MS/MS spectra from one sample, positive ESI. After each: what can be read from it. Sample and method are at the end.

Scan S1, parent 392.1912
107.049:12[C7H7O+] 135.080:6[C9H11O+] 149.023:72[C8H5O3+] 150.027:11 163.075:35[C10H11O2+] 164.078:4 167.034:7[C8H7O4+] 167.070:68[C9H11O3+] 168.074:7 195.102:36[C11H15O3+] 196.105:5 213.112:100[C11H17O4+] 214.115:12
Assignment: Tentatively Dihydrosyringin, COc1cc(CCCO)cc(OC)c1OC1OC(CO)C(O)C(O)C1O or a related isomer (C17H26O9, [M+NH4]+). Confidence 0.62. Observed at 110 s.
Chance of each structure for C17H26O9 [M+NH4]+: Dihydrosyringin, COc1cc(CCCO)cc(OC)c1OC1OC(CO)C(O)C(O)C1O (0.62) | not listed (0.38)

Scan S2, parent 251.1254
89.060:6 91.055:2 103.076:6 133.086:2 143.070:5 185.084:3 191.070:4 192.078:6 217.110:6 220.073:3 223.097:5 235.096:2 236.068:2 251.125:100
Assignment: Ion formula probably C12H20NaO4+. Observed at 110 s.

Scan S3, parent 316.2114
81.070:5[C6H9+] 102.092:100[C5H12NO+] 103.095:6 115.039:6[C5H7O3+] 123.117:22[C9H15+] 167.070:6[C9H11O3+] 182.057:7 185.081:6[C9H13O4+] 194.057:25 197.081:19 209.081:19 263.091:12 281.102:7 316.212:54[precursor]
Assignment: Ion C16H30NO5+, likely [M+H]+ of C16H29NO5; structure open. Confidence 0.79. Observed at 111 s.
Chance of each structure for C16H29NO5 [M+H]+: COC(=O)CCC(=O)OCCN1C(C)(C)CC(O)CC1(C)C (0.13) | not listed (0.87)

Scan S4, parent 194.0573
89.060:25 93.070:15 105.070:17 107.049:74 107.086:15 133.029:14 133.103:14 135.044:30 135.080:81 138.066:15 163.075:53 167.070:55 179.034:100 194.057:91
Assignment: Low-mass fragments fit 138.066 C6H8N3O+, 89.060 C4H9O2+. Observed at 112 s.

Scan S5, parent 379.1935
347.168:100[C21H20FN4+ loss of CH4O] 348.171:20 379.194:67[precursor]
Assignment: Ion formula probably C22H24FN4O+. Confidence 0.56. Observed at 116 s.

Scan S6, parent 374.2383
87.045:100[C4H7O2+] 88.048:5 89.060:11[C4H9O2+] 113.060:6[C6H9O2+] 131.070:27[C6H11O3+] 133.086:5 175.097:6[C8H15O4+] 219.123:14 307.175:7[C14H27O7+ loss of CH9NO2]
Assignment: Ion formula probably C15H36NO9+. Confidence 0.66. Observed at 118 s.
Chance of each structure for C15H32O9 [M+NH4]+: COC(O)COCCOCCOCCOCCOCCOCCO (0.41) | not listed (0.59)

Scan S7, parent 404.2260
81.070:6[C6H9+] 85.029:57[C4H5O2+] 87.045:39[C4H7O2+] 89.060:6[C4H9O2+] 109.102:8[C8H13+] 121.101:6[C9H13+] 123.117:100[C9H15+] 124.120:12 147.117:12[C11H15+] 149.096:8[C10H13O+] 189.127:22[C13H17O+] 207.138:65[C13H19O2+] 208.141:12 225.148:14[C13H21O3+]
Assignment: Tentatively CC(=O)C=C(O)C1=C(C)CC(OC2OC(CO)C(O)C(O)C2O)CC1(C)C or a related isomer (C19H30O8, [M+NH4]+). Confidence 0.51. Observed at 118 s.
Chance of each structure for C19H30O8 [M+NH4]+: CC(=O)C=C(O)C1=C(C)CC(OC2OC(CO)C(O)C(O)C2O)CC1(C)C (0.30) | CC(=O)C=CC12OC1(C)CC(OC1OC(CO)C(O)C(O)C1O)CC2(C)C (0.05) | Citroside A, CC(=O)C=C=C1C(C)(C)CC(O)CC1(C)OC1OC(CO)C(O)C(O)C1O (0.04) | not listed (0.61)

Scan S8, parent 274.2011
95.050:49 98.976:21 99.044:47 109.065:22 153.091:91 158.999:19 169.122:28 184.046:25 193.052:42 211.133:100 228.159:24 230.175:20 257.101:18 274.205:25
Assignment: Ion formula probably C14H28NO4+. Observed at 118 s.

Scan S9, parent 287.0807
81.070:9[C6H9+] 89.060:5[C4H9O2+] 97.005:13[CH6O3P+] 99.045:4[C5H7O2+] 99.081:7[C6H11O+] 123.044:5[C7H7O2+] 135.021:6[C4H8O3P+] 177.068:100[C7H14O3P+] 178.071:10 287.081:35[precursor]
Assignment: Tentatively CCC1(COP(C)(=O)OC)COP(C)(=O)OC1 or a related isomer (C9H20O6P2, [M+H]+). Confidence 0.51. Observed at 119 s.
Chance of each structure for C9H20O6P2 [M+H]+: CCC1(COP(C)(=O)OC)COP(C)(=O)OC1 (0.38) | COP1(=O)OC(C)(P(=O)(OC)OC)CC1(C)C (0.06) | not listed (0.56)

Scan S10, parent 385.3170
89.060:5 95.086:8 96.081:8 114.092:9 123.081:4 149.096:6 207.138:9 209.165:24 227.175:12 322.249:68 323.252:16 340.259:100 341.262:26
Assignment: Losses from the precursor: C2H7N to 340.259. Low-mass fragments fit 114.092 C6H12NO+, 96.081 C6H10N+, 95.086 C7H11+. Formula candidates: C20H41N4O3+ (score 0.23, explains 81%). Observed at 120 s.

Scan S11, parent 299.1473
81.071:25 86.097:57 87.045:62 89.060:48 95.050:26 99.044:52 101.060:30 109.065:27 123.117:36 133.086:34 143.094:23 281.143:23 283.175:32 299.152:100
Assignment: Low-mass fragments fit 123.117 C9H15+, 109.065 C7H9O+, 101.060 C5H9O2+, 99.044 C5H7O2+, 95.050 C6H7O+, 89.060 C4H9O2+, 87.045 C4H7O2+, 86.097 C5H12N+, 81.071 C6H9+. Observed at 121 s.

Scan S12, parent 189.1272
105.070:11[C8H9+ loss of C5H8O] 105.963:10 116.967:11 119.086:22[C9H11+ loss of C4H6O] 131.086:13[C10H11+ loss of C3H6O] 139.984:17 145.101:19[C11H13+ loss of C2H4O] 147.080:12[C10H11O+ loss of C3H6] 147.117:22[C11H15+ loss of C2H2O] 156.094:12[C12H12+•] 161.132:14[C12H17+ loss of CO] 167.977:37 171.117:30[C13H15+ loss of H2O] 189.127:100[precursor]
Assignment: Ion formula C13H17O+; adduct and structure open. Confidence 1.00. Observed at 121 s.

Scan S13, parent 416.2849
89.060:100[C4H9O2+] 90.063:4 133.086:90 134.089:7 177.112:33[C8H17O4+] 221.138:6[C10H21O5+] 283.175:6[C12H27O7+] 327.201:5[C14H31O8+ loss of C4H11NO] 371.227:60[C16H35O9+ loss of C2H7N] 372.231:14 416.285:15[precursor]
Assignment: Ion C18H42NO9+, likely [M+NH4]+ of C18H38O9; structure open. Likely class: Organooxygen compounds. Confidence 0.84. Observed at 121 s.
Chance of each structure for C18H38O9 [M+NH4]+: 3,6,9,12,15,18,21,24-octaoxahexacosan-1-ol, CCOCCOCCOCCOCCOCCOCCOCCOCCO (0.41) | not listed (0.59)

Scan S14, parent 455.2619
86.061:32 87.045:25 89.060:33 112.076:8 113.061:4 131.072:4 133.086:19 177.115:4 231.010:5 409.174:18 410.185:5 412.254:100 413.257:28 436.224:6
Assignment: Low-mass fragments fit 112.076 C6H10NO+, 89.060 C4H9O2+, 87.045 C4H7O2+, 86.061 C4H8NO+. Observed at 122 s.

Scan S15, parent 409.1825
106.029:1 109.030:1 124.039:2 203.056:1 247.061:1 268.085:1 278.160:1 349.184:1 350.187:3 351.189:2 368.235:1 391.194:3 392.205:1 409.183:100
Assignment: Ion formula probably C16H34KO9+. Another ion of the same compound would help confirm this. Observed at 123 s.

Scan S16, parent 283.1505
89.060:5[C4H9O2+] 95.050:2[C6H7O+] 99.044:4[C5H7O2+] 109.065:2[C7H9O+] 123.081:2[C8H11O+] 133.086:3 168.078:2 196.073:2 247.133:3 261.010:3 265.141:21[C13H22NaO4+ loss of H2O] 266.144:4 279.021:8 283.151:100[precursor]
Assignment: Ion C13H24NaO5+, likely [M+Na]+ of C13H24O5; structure open. Confidence 0.83. Observed at 123 s.

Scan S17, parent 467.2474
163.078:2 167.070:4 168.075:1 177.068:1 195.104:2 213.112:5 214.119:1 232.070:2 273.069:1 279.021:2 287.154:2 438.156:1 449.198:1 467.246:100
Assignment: Ion formula probably C19H40NaO11+. Another ion of the same compound would help confirm this. Observed at 124 s.

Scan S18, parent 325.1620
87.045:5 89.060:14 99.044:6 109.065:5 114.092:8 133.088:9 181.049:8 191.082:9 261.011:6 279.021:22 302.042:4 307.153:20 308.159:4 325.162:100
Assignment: Ion formula probably C15H26NaO6+. A better scan would help confirm this. Observed at 124 s.

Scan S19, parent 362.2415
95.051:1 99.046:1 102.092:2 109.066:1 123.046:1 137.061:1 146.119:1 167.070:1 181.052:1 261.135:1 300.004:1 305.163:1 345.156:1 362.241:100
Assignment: Ion formula probably C18H33N3NaO3+. Another ion of the same compound would help confirm this. Observed at 125 s.

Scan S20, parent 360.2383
81.071:7 84.081:6 99.044:9[C5H7O2+] 102.092:69 106.087:5 123.117:19[C9H15+] 146.117:41 159.065:25[C7H11O4+] 181.052:20 197.117:4[C11H17O3+] 260.150:4[C12H22NO5+] 261.135:6[C12H21O6+ loss of C6H13N] 275.110:7 360.238:100[precursor]
Assignment: Ion formula probably C18H34NO6+. The call may need more than this one scan. Confidence 0.61. Observed at 125 s.

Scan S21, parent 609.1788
123.046:1 133.087:1 181.051:1 193.088:1 205.047:19[C9H10NaO4+] 206.053:1 265.148:4 266.078:1 266.147:4 267.084:15[C11H16NaO6+] 268.091:2 365.091:4 447.132:1 609.178:100[precursor]
Assignment: Ion C26H34NaO15+, likely [M+Na]+ of C26H34O15; structure open. A better scan would help confirm this. Confidence 0.90. Observed at 126 s.
Chance of each structure for C26H34O15 [M+Na]+: COc1cc(C(=O)OCC2OC(OC(CO)C(O)c3cc(OC)c(O)c(OC)c3)C(O)C(O)C2O)cc(OC)c1O (0.18) | COc1cc(C(=O)OCC2OC(Oc3c(OC)cc(C(O)C(O)CO)cc3OC)C(O)C(O)C2O)cc(OC)c1O (in silico) (0.12) | not listed (0.70)

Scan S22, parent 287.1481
107.049:27[C7H7O+] 123.044:26[C7H7O2+] 135.081:15[C9H11O+] 139.039:8[C7H7O3+] 149.096:8[C10H13O+] 163.039:6 163.075:48 164.079:7 167.070:100[C9H11O3+] 168.076:11 195.102:39[C11H15O3+ loss of C3H8O3] 207.141:11 211.096:8[C11H15O4+ loss of C3H8O2] 213.112:40[C11H17O4+ loss of C3H6O2]
Assignment: Ion C14H23O6+, likely [M+H]+ of C14H22O6; structure open. Confidence 0.88. Observed at 126 s.
Chance of each structure for C14H22O6 [M+H]+: COc1cc(CCCO)cc(OC)c1OC(CO)CO (0.14) | not listed (0.86)

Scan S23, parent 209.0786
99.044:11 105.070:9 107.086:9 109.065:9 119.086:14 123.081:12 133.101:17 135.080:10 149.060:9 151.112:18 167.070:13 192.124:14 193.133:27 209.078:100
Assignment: Low-mass fragments fit 123.081 C8H11O+, 109.065 C7H9O+, 107.086 C8H11+, 99.044 C5H7O2+. Observed at 126 s.

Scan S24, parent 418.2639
87.045:100[C4H7O2+] 88.048:5 89.060:21[C4H9O2+] 113.060:11[C6H9O2+] 131.070:17[C6H11O3+] 133.086:15 175.096:12[C8H15O4+] 351.201:7[C16H31O8+ loss of CH9NO2]
Assignment: Tentatively COC(O)COCCOCCOCCOCCOCCOCCOCCO or a related isomer (C17H36O10, [M+NH4]+). Confidence 0.51. Observed at 126 s.
Chance of each structure for C17H36O10 [M+NH4]+: COC(O)COCCOCCOCCOCCOCCOCCOCCO (0.17) | not listed (0.83)

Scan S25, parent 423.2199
139.039:4[C7H7O3+] 391.194:100[C16H32NaO9+ loss of CH4O] 392.197:24 423.220:91[precursor]
Assignment: Ion C17H36NaO10+, likely [M+Na]+ of C17H36O10; structure open. Another ion of the same compound would help confirm this. Confidence 0.72. Observed at 126 s.

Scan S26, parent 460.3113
87.045:6[C4H7O2+] 89.060:100[C4H9O2+] 90.063:5 133.086:96 134.089:7 177.112:36[C8H17O4+] 221.138:6[C10H21O5+] 265.142:5 327.201:4[C14H31O8+] 415.253:46[C18H39O10+ loss of C2H7N] 416.257:12 460.311:19[precursor]
Assignment: Tentatively PEG-10EO, CCOCCOCCOCCOCCOCCOCCOCCOCCOCCO (C20H42O10, [M+NH4]+). Confidence 0.55. Observed at 129 s.
Chance of each structure for C20H42O10 [M+NH4]+: PEG-10EO, CCOCCOCCOCCOCCOCCOCCOCCOCCOCCO (0.55) | not listed (0.45)

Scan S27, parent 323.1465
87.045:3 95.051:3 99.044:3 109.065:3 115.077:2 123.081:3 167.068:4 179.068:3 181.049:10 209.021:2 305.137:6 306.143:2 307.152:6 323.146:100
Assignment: Ion formula probably C15H24NaO6+. The call may need more than this one scan. Observed at 131 s.

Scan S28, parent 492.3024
87.045:100[C4H7O2+] 88.048:5 89.060:27[C4H9O2+] 95.050:5 113.060:18[C6H9O2+] 131.071:13[C6H11O3+] 133.086:19 157.088:4 175.096:6[C8H15O4+] 181.086:19[C10H13O3+]
Assignment: Tentatively OCCOCCOCCOCCOCCOOCCOCCOCCOCCOCCO or a related isomer (C20H42O12, [M+NH4]+). Confidence 0.52. Observed at 131 s.
Chance of each structure for C20H42O12 [M+NH4]+: OCCOCCOCCOCCOCCOOCCOCCOCCOCCOCCO (0.20) | not listed (0.80)

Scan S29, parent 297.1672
93.070:3[C7H9+] 95.050:7[C6H7O+] 97.065:5[C6H9O+] 99.045:9[C5H7O2+] 109.065:5[C7H9O+] 111.081:4[C7H11O+] 123.081:5[C8H11O+] 149.060:5[C9H9O2+] 149.098:4 153.093:3 181.050:11 195.101:3[C11H15O3+] 281.142:5 297.167:100[precursor]
Assignment: Ion formula probably C14H26NaO5+. Confidence 0.68. Observed at 132 s.

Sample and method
Sample origin: Homo sapiens
Acquired on: Q Exactive
Preparation in this study: Swabs extracted in solvent and analysed by LC-MS/MS on a Q Exactive.
Material: skin swab
Area: right
Study: MS Group 3 through 3
